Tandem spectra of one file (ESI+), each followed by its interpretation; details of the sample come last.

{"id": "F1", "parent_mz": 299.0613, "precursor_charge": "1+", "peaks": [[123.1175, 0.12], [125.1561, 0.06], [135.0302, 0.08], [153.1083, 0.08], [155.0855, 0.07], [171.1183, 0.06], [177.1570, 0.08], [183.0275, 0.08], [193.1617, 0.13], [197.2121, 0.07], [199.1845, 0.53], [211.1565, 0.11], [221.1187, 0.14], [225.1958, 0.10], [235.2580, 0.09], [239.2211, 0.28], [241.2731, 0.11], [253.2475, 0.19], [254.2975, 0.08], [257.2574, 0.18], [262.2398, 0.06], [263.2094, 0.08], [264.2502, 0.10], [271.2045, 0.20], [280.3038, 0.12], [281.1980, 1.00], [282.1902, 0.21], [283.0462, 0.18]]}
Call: No confident formula. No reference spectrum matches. tR 3239 s.

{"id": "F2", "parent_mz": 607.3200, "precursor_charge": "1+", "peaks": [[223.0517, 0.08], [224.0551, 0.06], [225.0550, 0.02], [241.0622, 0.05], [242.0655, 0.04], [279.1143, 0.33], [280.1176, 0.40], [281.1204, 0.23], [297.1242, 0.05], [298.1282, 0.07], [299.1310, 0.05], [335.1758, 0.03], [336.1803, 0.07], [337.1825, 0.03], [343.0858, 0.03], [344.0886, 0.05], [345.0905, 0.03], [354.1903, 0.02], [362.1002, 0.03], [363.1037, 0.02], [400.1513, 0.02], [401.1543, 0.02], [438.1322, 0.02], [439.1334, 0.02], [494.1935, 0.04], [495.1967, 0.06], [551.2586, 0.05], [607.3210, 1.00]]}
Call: Ion formula probably C33H51O6P2+. What was isolated is the M+2 isotope of that ion. tR 3360 s.

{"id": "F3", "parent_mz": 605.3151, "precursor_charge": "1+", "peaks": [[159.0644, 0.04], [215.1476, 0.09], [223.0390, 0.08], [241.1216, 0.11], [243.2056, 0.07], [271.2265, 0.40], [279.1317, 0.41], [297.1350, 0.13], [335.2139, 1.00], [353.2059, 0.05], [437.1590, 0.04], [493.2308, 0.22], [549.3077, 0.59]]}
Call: Likely Bis (2,4-di-tert-butylphenyl) pentaerythritol diphosphite, CC(C)(C)c1ccc(OP2OCC3(CO2)COP(Oc2ccc(C(C)(C)C)cc2C(C)(C)C)OC3)c(C(C)(C)C)c1 (C33H50O6P2, [M+H]+). Likely class: Benzene and substituted derivatives. This scan alone may not settle the call. (p = 0.73). tR 3355 s.
Annotated peaks: 241.1216 C16H17O2+; 271.2265 C16H31O3+
Chance of each structure for C33H50O6P2 [M+H]+: Bis (2,4-di-tert-butylphenyl) pentaerythritol diphosphite, CC(C)(C)c1ccc(OP2OCC3(CO2)COP(Oc2ccc(C(C)(C)C)cc2C(C)(C)C)OC3)c(C(C)(C)C)c1: 0.73; none of these: 0.27

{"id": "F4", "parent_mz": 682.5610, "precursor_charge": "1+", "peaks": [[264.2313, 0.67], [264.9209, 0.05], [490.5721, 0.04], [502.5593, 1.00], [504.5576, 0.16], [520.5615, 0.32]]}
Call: Likely inorganic or metal-containing ion. (p = 0.80). tR 3050 s.

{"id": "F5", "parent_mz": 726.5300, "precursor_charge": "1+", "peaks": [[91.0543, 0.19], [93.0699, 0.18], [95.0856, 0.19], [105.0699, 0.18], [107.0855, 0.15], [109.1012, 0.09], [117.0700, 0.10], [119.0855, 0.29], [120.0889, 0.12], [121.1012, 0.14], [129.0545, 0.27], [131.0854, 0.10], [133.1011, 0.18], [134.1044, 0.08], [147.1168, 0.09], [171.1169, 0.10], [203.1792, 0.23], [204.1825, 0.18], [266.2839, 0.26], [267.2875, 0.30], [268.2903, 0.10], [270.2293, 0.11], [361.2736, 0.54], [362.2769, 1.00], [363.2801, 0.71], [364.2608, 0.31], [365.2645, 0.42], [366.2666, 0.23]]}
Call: By mass alone: 171.1169 C13H15+, 147.1168 C11H15+, 133.1011 C10H13+, 131.0854 C10H11+, 129.0545 C6H9O3+, 121.1012 C9H13+, 119.0855 C9H11+, 117.0700 C9H9+, 109.1012 C8H13+, 107.0855 C8H11+, 105.0699 C8H9+, 95.0856 C7H11+, 93.0699 C7H9+, 91.0543 C7H7+. Commonly read as 91.0543 (benzyl or tropylium), though other structures fit. No confident formula. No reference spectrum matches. tR 3241 s.

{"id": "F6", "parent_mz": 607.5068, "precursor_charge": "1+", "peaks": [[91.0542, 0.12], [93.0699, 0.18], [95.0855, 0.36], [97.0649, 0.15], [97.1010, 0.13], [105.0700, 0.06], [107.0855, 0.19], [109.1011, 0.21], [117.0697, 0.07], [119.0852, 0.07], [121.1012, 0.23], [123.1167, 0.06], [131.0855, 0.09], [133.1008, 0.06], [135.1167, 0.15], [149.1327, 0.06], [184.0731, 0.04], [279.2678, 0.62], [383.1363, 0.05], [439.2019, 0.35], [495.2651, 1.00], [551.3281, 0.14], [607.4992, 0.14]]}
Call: By mass alone: 149.1327 C11H17+, 135.1167 C10H15+, 133.1008 C10H13+, 131.0855 C10H11+, 123.1167 C9H15+, 121.1012 C9H13+, 119.0852 C9H11+, 117.0697 C9H9+, 109.1011 C8H13+, 107.0855 C8H11+, 105.0700 C8H9+, 97.1010 C7H13+, 97.0649 C6H9O+, 95.0855 C7H11+, 93.0699 C7H9+, 91.0542 C7H7+. No confident formula. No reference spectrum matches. tR 3204 s.

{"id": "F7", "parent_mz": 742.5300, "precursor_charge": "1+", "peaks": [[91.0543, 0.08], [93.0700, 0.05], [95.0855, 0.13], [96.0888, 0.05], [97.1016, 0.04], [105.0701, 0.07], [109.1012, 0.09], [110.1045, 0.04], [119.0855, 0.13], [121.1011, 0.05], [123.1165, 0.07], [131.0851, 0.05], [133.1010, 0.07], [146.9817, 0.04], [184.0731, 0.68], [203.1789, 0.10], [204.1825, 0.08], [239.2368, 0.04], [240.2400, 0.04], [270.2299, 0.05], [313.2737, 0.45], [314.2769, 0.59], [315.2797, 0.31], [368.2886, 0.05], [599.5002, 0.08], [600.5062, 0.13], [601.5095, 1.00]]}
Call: Ion formula probably C41H75NO8P+. What was isolated is the M+2 isotope of that ion. (p = 0.77). tR 3126 s.

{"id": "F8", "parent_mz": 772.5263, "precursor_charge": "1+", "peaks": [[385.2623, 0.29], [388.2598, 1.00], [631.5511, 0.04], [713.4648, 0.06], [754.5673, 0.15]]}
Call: Ion formula probably C45H75NO7P+. (p = 0.55). tR 3069 s.
Annotated peaks: 385.2623 C24H35NO3+•; 388.2598 C20H39NO4P+

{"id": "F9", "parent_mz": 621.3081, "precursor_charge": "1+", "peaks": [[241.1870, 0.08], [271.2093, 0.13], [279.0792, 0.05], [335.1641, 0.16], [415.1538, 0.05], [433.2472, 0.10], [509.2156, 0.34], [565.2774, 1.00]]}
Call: Composition C33H51O7P2+; not identified further. This scan alone may not settle the call. Much of the strong signal is not assigned to this ion. tR 3361 s.

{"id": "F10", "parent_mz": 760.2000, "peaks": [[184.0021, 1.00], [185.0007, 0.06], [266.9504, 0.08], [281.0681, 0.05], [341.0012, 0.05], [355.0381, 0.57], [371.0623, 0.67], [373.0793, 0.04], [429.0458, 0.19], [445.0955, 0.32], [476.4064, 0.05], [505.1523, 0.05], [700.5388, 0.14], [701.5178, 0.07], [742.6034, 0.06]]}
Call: Likely siloxane background ion. This scan alone may not settle the call. (p = 0.93). tR 3081 s.

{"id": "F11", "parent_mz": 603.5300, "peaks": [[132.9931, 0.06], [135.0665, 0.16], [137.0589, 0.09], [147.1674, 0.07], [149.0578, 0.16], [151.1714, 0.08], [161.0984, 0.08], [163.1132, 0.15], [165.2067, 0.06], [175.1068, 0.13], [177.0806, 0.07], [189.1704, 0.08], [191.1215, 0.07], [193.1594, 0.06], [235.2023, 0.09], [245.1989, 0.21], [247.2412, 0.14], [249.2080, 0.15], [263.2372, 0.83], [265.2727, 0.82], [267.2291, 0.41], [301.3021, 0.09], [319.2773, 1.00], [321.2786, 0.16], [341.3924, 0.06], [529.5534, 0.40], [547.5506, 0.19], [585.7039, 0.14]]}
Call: Composition C39H71O4+; not identified further. This scan alone may not settle the call. tR 3380 s.

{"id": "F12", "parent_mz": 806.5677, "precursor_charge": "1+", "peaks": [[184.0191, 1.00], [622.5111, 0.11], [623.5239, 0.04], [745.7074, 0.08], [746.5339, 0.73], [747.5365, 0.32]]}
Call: Ion formula probably C46H81NO8P+. This scan alone may not settle the call. Much of the strong signal is not assigned to this ion. tR 3107 s.

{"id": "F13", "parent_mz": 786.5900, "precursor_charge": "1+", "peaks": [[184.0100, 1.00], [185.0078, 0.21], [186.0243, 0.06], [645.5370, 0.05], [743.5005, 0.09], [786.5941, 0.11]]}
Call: Ion formula probably C44H83NO8P+. What was isolated is the M+2 isotope of that ion. tR 3182 s.

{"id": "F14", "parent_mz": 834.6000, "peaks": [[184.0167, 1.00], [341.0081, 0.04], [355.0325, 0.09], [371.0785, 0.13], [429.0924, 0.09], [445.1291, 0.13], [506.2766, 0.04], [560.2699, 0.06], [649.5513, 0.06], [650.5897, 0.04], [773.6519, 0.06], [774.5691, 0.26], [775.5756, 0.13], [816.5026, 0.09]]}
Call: A weak lead: PC 40:6, C48H84NO8P, [M+H]+. (p = 0.56). tR 3287 s.
Annotated peaks: 184.0167 C7H7NO3P+; 649.5513 C37H78O6P+; 650.5897 C44H76NO2+

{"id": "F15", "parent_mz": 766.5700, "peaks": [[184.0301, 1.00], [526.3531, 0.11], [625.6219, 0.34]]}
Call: Ion formula probably C44H81NO7P+. This scan alone may not settle the call. (p = 0.69). tR 3272 s.

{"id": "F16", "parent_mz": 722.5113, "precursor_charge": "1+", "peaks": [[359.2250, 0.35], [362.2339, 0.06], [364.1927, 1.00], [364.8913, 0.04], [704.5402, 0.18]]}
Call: Composition C41H73NO7P+; not identified further. This scan alone may not settle the call. tR 3113 s.

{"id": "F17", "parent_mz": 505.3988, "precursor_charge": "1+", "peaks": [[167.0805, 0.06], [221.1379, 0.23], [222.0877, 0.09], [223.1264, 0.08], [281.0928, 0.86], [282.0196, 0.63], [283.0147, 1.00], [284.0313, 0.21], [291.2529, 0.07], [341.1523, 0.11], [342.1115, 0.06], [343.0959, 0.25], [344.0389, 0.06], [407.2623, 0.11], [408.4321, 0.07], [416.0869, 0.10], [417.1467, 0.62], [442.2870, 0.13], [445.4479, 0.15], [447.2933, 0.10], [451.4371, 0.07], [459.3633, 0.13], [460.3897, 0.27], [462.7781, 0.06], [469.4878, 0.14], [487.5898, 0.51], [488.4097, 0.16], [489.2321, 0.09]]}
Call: Likely siloxane background ion. This scan alone may not settle the call. (p = 0.93). tR 3224 s.

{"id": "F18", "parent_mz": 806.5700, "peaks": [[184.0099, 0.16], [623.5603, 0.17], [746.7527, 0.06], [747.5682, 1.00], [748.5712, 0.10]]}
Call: Ion formula probably C46H81NO8P+. This scan alone may not settle the call. (p = 0.71). tR 3236 s.
Annotated peaks: 623.5603 C39H75O5+; 747.5682 C45H80O6P+ (CHNO2 lost)

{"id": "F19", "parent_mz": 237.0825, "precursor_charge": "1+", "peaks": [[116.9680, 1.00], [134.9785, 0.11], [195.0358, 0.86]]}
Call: Probably not a sample metabolite as such: calcium adduct ion, CaC8H21O3S+. (p = 0.93). tR 3209 s.

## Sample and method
Organism: Mus musculus
Mass spectrometer: LTQ Orbitrap Velos
Method: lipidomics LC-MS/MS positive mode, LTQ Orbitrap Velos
Treatment: mock infection (PBS)
Time: 1 days
Material: lung
Dataset: Mouse lung lipidome response to a wild type infectious clone of H7N9 Influenza virus and mutants
